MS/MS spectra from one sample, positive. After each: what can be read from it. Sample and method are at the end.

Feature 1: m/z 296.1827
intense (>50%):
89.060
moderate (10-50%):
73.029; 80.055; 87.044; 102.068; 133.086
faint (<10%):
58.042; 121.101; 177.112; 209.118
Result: By mass alone: 89.060 C4H9O2+, 87.044 C4H7O2+, 73.029 C3H5O2+. Elutes at 3.0 min.

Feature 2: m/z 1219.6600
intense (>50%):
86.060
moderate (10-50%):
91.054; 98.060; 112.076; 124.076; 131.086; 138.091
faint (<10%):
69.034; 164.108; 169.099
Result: By mass alone: 164.108 C10H14NO+, 138.091 C8H12NO+, 131.086 C10H11+, 124.076 C7H10NO+, 112.076 C6H10NO+, 98.060 C5H8NO+, 91.054 C7H7+, 86.060 C4H8NO+, 69.034 C4H5O+. Elutes at 3.0 min.

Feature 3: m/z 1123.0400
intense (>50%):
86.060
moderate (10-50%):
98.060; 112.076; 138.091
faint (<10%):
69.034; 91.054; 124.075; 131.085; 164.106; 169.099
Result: By mass alone: 138.091 C8H12NO+, 131.085 C10H11+, 124.075 C7H10NO+, 112.076 C6H10NO+, 98.060 C5H8NO+, 91.054 C7H7+, 86.060 C4H8NO+, 69.034 C4H5O+. Elutes at 3.1 min.

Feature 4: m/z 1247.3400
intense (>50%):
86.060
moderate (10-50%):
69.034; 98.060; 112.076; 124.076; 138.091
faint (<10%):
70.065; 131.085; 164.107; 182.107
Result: By mass alone: 164.107 C10H14NO+, 138.091 C8H12NO+, 131.085 C10H11+, 124.076 C7H10NO+, 112.076 C6H10NO+, 98.060 C5H8NO+, 86.060 C4H8NO+, 70.065 C4H8N+, 69.034 C4H5O+. Elutes at 3.2 min.

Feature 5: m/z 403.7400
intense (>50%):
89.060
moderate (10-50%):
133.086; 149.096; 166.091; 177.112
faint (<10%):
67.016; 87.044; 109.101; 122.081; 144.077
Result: By mass alone: 149.096 C10H13O+, 144.077 C5H10N3O2+, 109.101 C8H13+, 89.060 C4H9O2+, 87.044 C4H7O2+. Elutes at 3.2 min.

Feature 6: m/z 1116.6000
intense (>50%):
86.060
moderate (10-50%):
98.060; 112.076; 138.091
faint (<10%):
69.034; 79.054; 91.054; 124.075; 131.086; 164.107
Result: By mass alone: 164.107 C10H14NO+, 138.091 C8H12NO+, 124.075 C7H10NO+, 112.076 C6H10NO+, 98.060 C5H8NO+, 91.054 C7H7+, 86.060 C4H8NO+, 79.054 C6H7+, 69.034 C4H5O+. Elutes at 3.2 min.

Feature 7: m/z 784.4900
intense (>50%):
89.060 [C4H9O2+]; 133.086
moderate (10-50%):
87.044 [C4H7O2+]; 177.113 [C8H17O4+]
faint (<10%):
73.065 [C4H9O+]; 131.071; 175.097; 447.345
Result: Likely HO-PEG17-OH, OCCOCCOCCOCCOCCOCCOCCOCCOCCOCCOCCOCCOCCOCCOCCOCCOCCO (C34H70O18, [M+NH4]+). Likely class: Organooxygen compounds. Elutes at 3.3 min.
Candidates for C34H70O18 [M+NH4]+, with the chance of each: HO-PEG17-OH, OCCOCCOCCOCCOCCOCCOCCOCCOCCOCCOCCOCCOCCOCCOCCOCCOCCO 87% | something else 13%

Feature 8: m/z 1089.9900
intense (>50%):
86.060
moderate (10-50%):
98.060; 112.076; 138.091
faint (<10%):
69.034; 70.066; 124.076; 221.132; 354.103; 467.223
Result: By mass alone: 138.091 C8H12NO+, 124.076 C7H10NO+, 112.076 C6H10NO+, 98.060 C5H8NO+, 86.060 C4H8NO+, 69.034 C4H5O+. Elutes at 3.4 min.

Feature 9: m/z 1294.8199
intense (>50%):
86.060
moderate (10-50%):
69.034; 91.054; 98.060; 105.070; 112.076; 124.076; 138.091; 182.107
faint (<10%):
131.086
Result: By mass alone: 138.091 C8H12NO+, 131.086 C10H11+, 124.076 C7H10NO+, 112.076 C6H10NO+, 105.070 C8H9+, 98.060 C5H8NO+, 91.054 C7H7+, 86.060 C4H8NO+, 69.034 C4H5O+. Elutes at 3.4 min.

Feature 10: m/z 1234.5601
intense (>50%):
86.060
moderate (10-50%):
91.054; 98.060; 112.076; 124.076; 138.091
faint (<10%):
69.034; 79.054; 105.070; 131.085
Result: By mass alone: 138.091 C8H12NO+, 131.085 C10H11+, 124.076 C7H10NO+, 112.076 C6H10NO+, 105.070 C8H9+, 98.060 C5H8NO+, 91.054 C7H7+, 86.060 C4H8NO+, 69.034 C4H5O+. Elutes at 3.6 min.

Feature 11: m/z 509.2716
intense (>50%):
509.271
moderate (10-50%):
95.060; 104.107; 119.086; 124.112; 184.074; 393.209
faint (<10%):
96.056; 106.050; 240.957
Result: Tentative formulas, best first: C23H37N6O7+ (83% of fragment height). By mass alone: 124.112 C8H14N+, 119.086 C9H11+, 106.050 C3H8NO3+, 104.107 C5H14NO+, 96.056 C4H6N3+, 95.060 C5H7N2+. Elutes at 3.9 min.

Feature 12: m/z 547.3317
intense (>50%):
89.060 [C4H9O2+]; 133.086
moderate (10-50%):
87.044 [C4H7O2+]; 177.112 [C8H17O4+]
faint (<10%):
71.086; 80.948; 121.065 [C8H9O+]; 131.070; 447.346
Result: Likely dodecaethylene glycol, OCCOCCOCCOCCOCCOCCOCCOCCOCCOCCOCCOCCO (C24H50O13, [M+H]+). Likely class: Organooxygen compounds. Elutes at 4.8 min.
Candidates for C24H50O13 [M+H]+, with the chance of each: dodecaethylene glycol, OCCOCCOCCOCCOCCOCCOCCOCCOCCOCCOCCOCCO 83% | something else 17%

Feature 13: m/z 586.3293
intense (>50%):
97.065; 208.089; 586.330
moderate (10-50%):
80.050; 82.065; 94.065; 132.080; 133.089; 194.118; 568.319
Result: Tentative formulas, best first: C33H49NO6P+ (97% of fragment height); C34H49ClNO5+ (97% of fragment height). Under C33H49NO6P+: main product ions: 568.319 C33H47NO5P+, 194.118 C11H16NO2+, 132.080 C9H10N+, 97.065 C6H9O+, 94.065 C6H8N+, 82.065 C5H8N+, 80.050 C5H6N+. Losses from the precursor: H2O to 568.319. Elutes at 4.9 min.

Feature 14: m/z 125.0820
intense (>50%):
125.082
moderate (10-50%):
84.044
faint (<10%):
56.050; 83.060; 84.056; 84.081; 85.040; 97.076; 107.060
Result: Composition C5H9N4+; not identified further. Elutes at 6.7 min.

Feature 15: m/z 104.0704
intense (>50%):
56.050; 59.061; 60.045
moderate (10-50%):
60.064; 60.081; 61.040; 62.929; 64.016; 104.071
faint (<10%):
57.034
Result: Ion C4H10NO2+, likely [M+H]+ of C4H9NO2; structure open. Elutes at 7.4 min.

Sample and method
Source given for the study: environmental samples
MS platform: Q Exactive
Preparation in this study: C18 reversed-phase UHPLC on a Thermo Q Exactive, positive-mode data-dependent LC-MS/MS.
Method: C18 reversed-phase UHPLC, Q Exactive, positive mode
Data set: EMP 500 Metabolomics
